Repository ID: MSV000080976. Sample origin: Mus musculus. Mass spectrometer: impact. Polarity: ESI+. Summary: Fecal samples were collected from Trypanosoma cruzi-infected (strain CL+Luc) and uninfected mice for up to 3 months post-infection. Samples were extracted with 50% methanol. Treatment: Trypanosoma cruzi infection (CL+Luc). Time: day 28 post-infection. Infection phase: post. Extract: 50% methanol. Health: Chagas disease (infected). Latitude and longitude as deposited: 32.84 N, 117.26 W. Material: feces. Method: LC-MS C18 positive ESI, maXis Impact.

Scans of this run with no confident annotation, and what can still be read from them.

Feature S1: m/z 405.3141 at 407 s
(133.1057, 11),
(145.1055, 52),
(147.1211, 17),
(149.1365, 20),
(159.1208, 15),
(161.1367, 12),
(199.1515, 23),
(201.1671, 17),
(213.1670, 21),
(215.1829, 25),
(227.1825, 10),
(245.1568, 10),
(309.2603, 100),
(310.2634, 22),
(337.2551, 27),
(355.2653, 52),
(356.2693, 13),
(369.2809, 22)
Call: Best ion formula, uncertain: C27H42NaO+. This ion alone may not settle the call. Much of the strong signal is not assigned to this ion.

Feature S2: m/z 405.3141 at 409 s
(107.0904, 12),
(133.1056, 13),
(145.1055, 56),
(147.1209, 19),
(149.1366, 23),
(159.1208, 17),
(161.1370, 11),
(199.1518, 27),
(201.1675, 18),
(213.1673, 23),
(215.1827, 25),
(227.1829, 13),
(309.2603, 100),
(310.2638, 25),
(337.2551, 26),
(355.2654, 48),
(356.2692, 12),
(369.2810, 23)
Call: Best ion formula, uncertain: C27H42NaO+. This ion alone may not settle the call. Much of the strong signal is not assigned to this ion.

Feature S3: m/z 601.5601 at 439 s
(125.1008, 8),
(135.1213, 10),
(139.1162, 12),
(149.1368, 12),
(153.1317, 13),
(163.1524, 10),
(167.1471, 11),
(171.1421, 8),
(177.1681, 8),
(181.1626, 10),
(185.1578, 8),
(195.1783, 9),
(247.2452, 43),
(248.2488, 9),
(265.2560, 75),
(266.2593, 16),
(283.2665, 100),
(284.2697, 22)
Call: Formula candidates: C40H73O3+ (32% of fragment height).

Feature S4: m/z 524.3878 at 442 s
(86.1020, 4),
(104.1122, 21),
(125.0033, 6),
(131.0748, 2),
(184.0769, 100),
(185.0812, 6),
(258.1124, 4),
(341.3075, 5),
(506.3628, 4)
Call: Formula candidates: C30H55NO4P+ (67% of fragment height).

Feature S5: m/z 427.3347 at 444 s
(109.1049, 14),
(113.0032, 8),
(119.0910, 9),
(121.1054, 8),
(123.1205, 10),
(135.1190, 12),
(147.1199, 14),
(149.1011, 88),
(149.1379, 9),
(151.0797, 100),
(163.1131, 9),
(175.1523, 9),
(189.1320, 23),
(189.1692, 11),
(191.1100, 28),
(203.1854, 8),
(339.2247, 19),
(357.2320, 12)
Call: Best ion formula, uncertain: C27H43N2O2+. Much of the strong signal is not assigned to this ion.

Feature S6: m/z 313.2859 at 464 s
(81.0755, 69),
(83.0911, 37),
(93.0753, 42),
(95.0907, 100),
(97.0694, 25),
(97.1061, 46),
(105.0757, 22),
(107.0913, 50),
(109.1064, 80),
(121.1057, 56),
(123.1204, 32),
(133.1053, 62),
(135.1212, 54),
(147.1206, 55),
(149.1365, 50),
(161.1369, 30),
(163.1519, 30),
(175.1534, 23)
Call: Best ion formula, uncertain: C18H37N2O2+. A better scan would help confirm this. Much of the strong signal is not assigned to this ion.

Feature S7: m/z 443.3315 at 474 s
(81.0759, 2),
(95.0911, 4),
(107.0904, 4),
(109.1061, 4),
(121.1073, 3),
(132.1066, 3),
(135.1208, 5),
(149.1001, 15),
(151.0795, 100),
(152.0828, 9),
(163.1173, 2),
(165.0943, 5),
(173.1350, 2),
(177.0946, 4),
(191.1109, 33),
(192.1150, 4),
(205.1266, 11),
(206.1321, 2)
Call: Formula candidates: C24H47N2O3S+ (69% of fragment height).

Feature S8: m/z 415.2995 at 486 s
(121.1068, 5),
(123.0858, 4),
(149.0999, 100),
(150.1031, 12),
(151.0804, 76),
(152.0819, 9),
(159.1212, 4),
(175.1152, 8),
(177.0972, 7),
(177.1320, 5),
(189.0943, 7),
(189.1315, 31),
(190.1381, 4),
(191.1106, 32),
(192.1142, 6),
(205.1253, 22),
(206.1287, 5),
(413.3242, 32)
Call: Formula candidates: C22H43N2O3S+ (69% of fragment height).

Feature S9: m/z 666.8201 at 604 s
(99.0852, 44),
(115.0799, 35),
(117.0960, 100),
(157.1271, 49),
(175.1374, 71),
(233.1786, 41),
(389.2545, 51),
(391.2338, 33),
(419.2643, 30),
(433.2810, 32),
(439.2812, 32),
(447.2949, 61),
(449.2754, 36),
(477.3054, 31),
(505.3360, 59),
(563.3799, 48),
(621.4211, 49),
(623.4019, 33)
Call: Likely inorganic or metal-containing ion. A better scan would help confirm this.

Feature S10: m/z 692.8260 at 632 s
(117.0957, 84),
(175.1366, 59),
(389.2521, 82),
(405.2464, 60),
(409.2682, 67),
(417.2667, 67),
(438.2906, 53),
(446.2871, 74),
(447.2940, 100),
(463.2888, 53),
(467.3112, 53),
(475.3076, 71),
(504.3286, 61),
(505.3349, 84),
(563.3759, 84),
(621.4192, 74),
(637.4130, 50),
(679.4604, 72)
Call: Likely inorganic or metal-containing ion. A better scan would help confirm this.

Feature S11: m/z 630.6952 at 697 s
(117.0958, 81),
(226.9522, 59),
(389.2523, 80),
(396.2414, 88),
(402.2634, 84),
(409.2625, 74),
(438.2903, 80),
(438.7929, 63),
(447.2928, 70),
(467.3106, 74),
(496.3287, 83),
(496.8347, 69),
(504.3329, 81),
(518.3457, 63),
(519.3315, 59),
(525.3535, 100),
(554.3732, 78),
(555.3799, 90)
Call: Likely inorganic or metal-containing ion. A better scan would help confirm this.

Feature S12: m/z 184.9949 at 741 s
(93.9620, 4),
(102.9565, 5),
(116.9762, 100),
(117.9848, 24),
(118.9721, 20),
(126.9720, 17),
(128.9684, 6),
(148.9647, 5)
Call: Likely inorganic or metal-containing ion.

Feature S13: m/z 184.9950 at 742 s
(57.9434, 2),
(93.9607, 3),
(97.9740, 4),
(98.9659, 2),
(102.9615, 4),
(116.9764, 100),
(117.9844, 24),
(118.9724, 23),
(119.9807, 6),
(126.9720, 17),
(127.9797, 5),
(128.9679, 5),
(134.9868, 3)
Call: Likely inorganic or metal-containing ion.

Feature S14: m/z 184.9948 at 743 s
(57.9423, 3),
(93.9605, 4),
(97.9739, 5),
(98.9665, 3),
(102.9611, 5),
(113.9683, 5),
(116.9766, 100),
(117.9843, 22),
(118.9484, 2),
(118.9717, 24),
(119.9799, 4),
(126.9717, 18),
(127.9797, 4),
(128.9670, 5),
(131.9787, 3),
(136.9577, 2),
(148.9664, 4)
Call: Likely inorganic or metal-containing ion.

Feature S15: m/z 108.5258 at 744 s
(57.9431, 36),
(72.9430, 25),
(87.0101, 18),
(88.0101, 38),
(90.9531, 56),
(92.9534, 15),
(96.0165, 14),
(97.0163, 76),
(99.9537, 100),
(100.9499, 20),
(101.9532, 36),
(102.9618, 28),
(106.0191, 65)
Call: Likely inorganic or metal-containing ion.

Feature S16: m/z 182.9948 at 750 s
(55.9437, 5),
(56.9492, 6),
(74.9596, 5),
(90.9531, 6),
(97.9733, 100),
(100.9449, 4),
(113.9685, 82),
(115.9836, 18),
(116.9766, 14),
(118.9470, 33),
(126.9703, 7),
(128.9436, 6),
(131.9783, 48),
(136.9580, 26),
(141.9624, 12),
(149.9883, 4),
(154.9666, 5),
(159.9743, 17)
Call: Likely inorganic or metal-containing ion.
